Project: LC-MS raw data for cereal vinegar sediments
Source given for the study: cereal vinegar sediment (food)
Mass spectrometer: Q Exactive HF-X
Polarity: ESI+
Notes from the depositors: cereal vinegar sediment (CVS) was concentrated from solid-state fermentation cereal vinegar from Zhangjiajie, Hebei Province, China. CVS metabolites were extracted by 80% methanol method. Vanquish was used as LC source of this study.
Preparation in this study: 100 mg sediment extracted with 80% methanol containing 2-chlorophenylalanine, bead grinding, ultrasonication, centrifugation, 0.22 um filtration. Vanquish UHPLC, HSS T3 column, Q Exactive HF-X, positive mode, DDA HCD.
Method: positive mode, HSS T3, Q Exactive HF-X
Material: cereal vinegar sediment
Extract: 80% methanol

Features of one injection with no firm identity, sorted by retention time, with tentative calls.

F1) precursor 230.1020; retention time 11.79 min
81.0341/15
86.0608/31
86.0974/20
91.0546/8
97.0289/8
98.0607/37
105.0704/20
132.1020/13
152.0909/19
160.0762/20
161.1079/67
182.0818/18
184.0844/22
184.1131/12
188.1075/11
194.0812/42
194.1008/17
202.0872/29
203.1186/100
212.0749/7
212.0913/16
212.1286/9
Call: Composition C10H16NO5+; not identified further. A better scan would help confirm this.

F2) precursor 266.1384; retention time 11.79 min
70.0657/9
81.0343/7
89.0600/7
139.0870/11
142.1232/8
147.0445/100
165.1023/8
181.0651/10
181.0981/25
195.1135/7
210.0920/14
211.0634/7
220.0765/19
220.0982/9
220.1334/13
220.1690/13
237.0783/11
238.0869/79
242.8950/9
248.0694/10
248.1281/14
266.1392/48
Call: Composition C14H20NO4+; not identified further.

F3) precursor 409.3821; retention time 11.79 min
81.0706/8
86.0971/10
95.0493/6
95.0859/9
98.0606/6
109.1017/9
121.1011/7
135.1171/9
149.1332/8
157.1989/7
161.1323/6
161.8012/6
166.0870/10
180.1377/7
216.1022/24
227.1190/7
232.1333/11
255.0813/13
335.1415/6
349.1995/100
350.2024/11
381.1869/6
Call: Tentative composition C30H49+. This spectrum alone may not be enough to confirm it.
